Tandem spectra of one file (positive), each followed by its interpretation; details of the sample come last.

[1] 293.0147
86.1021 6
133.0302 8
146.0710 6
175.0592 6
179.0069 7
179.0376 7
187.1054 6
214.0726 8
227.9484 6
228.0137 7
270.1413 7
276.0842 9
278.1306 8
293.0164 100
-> Best ion formula, uncertain: C9H10N4NaO2S2+. A better scan would help confirm this. Eluted at 132 s.

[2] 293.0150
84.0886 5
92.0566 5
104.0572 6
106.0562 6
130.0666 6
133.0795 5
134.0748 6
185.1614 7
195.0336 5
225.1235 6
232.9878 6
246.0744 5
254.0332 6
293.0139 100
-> Best ion formula, uncertain: C9H10N4NaO2S2+. A better scan would help confirm this. Eluted at 133 s.

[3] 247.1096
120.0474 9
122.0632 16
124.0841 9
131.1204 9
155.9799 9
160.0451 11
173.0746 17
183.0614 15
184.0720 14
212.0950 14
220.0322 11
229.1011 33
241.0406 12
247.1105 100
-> Candidate ion formulas, none certain: C10H19N2O3S+ (42% of fragment height). Eluted at 133 s.

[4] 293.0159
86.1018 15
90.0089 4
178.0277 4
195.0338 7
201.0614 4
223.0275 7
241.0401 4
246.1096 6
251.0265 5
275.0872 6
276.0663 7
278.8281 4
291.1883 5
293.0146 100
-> Best ion formula, uncertain: C9H10N4NaO2S2+. A better scan would help confirm this. Eluted at 134 s.

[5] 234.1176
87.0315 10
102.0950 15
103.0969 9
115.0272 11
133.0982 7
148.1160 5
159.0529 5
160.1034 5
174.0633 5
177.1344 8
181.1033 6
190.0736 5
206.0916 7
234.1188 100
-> Mass differences fit C3H2O3 to 148.1160. By mass alone: 103.0969 C3H11N4+. Eluted at 137 s.

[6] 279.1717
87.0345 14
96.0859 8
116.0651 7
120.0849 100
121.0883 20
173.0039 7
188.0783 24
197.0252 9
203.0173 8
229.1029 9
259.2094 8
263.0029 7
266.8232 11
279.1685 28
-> Best ion formula, uncertain: C15H23N2O3+. Some main peaks are unassigned, so the spectrum may be mixed. Eluted at 138 s.

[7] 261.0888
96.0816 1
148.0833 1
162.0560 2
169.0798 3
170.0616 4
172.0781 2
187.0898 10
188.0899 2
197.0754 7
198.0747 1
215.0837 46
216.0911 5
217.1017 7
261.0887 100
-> Best ion formula, uncertain: C13H13N2O4+. A better scan would help confirm this. Eluted at 144 s.

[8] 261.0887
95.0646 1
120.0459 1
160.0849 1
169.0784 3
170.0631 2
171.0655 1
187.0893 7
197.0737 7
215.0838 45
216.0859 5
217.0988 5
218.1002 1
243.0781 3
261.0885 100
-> Best ion formula, uncertain: C13H13N2O4+. A better scan would help confirm this. Eluted at 145 s.

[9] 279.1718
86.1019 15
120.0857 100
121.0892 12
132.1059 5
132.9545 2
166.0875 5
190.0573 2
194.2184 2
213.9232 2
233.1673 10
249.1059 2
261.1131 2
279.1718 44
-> The ion is C15H23N2O3+. A better scan would help confirm this. Some main peaks are unassigned, so the spectrum may be mixed. Eluted at 150 s.

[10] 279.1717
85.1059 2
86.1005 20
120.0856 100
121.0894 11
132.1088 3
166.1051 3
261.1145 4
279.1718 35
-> The ion is C15H23N2O3+. A better scan would help confirm this. Some main peaks are unassigned, so the spectrum may be mixed. Eluted at 151 s.

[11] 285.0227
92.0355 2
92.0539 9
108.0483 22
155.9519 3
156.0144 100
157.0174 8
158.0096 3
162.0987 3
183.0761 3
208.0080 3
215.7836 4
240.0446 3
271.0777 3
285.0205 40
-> The ion is C10H10ClN4O2S+. A better scan would help confirm this. Some main peaks are unassigned, so the spectrum may be mixed. Eluted at 151 s.

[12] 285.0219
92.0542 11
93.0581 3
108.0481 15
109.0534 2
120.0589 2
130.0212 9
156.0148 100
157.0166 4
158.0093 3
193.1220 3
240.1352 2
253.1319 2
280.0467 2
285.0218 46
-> The ion is C10H10ClN4O2S+. A better scan would help confirm this. Some main peaks are unassigned, so the spectrum may be mixed. Eluted at 152 s.

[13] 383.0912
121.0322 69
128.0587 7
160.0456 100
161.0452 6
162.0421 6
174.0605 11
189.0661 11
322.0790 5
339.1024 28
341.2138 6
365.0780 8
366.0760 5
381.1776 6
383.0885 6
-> C16H19N2O7S+; most likely C16H18N2O7S as [M+H]+. No structure assigned. Eluted at 152 s.

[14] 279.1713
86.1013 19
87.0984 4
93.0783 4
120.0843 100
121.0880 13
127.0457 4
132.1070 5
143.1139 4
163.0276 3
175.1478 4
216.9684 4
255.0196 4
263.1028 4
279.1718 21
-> The ion is C15H23N2O3+. A better scan would help confirm this. Some main peaks are unassigned, so the spectrum may be mixed. Eluted at 152 s.

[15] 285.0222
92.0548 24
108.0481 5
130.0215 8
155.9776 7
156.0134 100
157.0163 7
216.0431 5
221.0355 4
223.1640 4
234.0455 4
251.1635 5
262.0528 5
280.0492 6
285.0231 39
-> The ion is C10H10ClN4O2S+. A better scan would help confirm this. Eluted at 153 s.

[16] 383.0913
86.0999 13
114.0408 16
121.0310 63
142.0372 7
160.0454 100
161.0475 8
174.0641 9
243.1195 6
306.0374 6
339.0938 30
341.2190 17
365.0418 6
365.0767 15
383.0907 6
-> The ion is C16H19N2O7S+. A better scan would help confirm this. Eluted at 153 s.

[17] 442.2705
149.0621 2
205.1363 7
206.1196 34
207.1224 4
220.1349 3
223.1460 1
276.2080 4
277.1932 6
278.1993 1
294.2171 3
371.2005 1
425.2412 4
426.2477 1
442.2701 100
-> C25H36N3O4+; most likely C25H35N3O4 as [M+H]+. No structure assigned. Eluted at 154 s.

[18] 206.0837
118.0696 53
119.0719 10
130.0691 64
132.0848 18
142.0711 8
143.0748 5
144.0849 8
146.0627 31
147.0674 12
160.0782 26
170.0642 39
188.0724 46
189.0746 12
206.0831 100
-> Best ion formula, uncertain: C8H16NO3S+. A better scan would help confirm this. Confidence 0.64. Eluted at 154 s.
Assigned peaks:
  206.0831: C8H16NO3S+ (precursor)
  170.0642: C8H12NOS+ (loss of 2 H2O)
  160.0782: C7H14NOS+ (loss of CH2O2)
  146.0627: C6H12NOS+ (loss of C2H4O2)
  144.0849: C7H14NS+ (loss of CH2O3)
  132.0848: C6H14NS+ (loss of C2H2O3)
  130.0691: C6H12NS+ (loss of C2H4O3)
  118.0696: C5H12NS+ (loss of C3H4O3)

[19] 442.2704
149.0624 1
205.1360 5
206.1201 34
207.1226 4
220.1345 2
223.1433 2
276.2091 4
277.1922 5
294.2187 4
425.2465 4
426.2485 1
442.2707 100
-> C25H36N3O4+; most likely C25H35N3O4 as [M+H]+. No structure assigned. Eluted at 154 s.

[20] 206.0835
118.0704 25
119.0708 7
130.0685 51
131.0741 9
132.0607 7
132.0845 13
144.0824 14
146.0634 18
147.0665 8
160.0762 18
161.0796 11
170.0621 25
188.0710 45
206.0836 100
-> Mass differences fit 2 H2O to 170.0621, C2H4O2 to 146.0634. Eluted at 155 s.

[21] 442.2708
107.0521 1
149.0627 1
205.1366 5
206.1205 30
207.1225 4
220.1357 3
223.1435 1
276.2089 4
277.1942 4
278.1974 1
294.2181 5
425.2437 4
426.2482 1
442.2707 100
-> C25H36N3O4+; most likely C25H35N3O4 as [M+H]+. No structure assigned. Eluted at 155 s.

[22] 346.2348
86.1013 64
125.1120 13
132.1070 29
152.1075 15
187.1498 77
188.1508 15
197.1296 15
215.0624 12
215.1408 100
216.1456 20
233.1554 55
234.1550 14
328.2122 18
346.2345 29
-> The ion is C16H32N3O5+. A better scan would help confirm this. Eluted at 156 s.

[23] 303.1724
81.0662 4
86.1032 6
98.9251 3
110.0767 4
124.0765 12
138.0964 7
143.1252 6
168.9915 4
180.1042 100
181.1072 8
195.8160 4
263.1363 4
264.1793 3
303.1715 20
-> Best ion formula, uncertain: C17H23N2O3+. A better scan would help confirm this. Some main peaks are unassigned, so the spectrum may be mixed. Eluted at 156 s.

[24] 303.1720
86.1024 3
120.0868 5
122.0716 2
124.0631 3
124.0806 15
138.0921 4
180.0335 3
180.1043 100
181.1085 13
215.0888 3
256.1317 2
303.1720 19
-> Best ion formula, uncertain: C17H23N2O3+. A better scan would help confirm this. Some main peaks are unassigned, so the spectrum may be mixed. Eluted at 157 s.

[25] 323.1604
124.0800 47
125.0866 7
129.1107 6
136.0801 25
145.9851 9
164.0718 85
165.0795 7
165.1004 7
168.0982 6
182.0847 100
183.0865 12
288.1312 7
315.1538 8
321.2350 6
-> Best ion formula, uncertain: C16H23N2O5+. A better scan would help confirm this. Some main peaks are unassigned, so the spectrum may be mixed. Eluted at 157 s.

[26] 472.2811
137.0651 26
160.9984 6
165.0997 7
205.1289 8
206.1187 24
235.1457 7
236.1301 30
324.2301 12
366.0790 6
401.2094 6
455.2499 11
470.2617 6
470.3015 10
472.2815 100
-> The ion is C26H38N3O5+. A better scan would help confirm this. Eluted at 157 s.

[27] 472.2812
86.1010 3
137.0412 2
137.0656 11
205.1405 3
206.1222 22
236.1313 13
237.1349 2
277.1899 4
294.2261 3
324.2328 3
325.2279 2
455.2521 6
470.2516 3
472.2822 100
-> The ion is C26H38N3O5+. A better scan would help confirm this. Eluted at 158 s.

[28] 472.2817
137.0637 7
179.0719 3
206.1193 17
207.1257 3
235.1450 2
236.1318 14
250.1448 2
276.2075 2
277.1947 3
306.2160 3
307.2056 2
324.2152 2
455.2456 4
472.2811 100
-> Best ion formula, uncertain: C26H38N3O5+. Confidence 0.64. Eluted at 159 s.
Assigned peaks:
  472.2811: C26H38N3O5+ (precursor)
  324.2152: C18H30NO4+
  307.2056: C22H27O+
  306.2160: C17H28N3O2+
  277.1947: C21H25+
  276.2075: C16H26N3O+
  250.1448: C14H20NO3+
  235.1450: C13H19N2O2+
  206.1193: C12H16NO2+
Structure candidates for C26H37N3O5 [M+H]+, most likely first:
  COc1cc(CCC(=O)NCCCN(CCCCN)C(=O)CCc2ccc(O)cc2)ccc1O (in silico) 0.07
  COc1cc(CCC(=O)NCCCCNCCCNC(=O)CCc2ccc(O)cc2)ccc1O (in silico) 0.03
  not listed 0.90

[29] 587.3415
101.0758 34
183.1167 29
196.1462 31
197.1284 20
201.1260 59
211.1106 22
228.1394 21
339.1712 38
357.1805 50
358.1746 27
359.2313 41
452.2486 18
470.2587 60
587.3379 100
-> Best ion formula, uncertain: C26H47N6O9+. Confidence 0.59. Eluted at 159 s.
Assigned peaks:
  587.3379: C26H47N6O9+ (precursor)
  470.2587: C21H36N5O7+
  452.2486: C21H34N5O6+
  358.1746: C14H24N5O6+
  228.1394: C15H18NO+
  197.1284: C10H17N2O2+
  183.1167: C14H15+

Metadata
Organism: Homo sapiens
Mass spectrometer: impact
Study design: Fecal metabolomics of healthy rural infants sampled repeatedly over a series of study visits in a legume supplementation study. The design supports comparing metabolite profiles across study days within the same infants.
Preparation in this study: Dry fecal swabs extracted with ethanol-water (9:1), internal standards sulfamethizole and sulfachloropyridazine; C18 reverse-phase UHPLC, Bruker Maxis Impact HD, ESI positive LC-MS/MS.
Sample: extract: ethanol-water (9:1); clinical group: healthy; material: feces; time: day 18; method: C18 reverse phase, ESI positive, Maxis Impact HD
Project: Malawi Legume Study
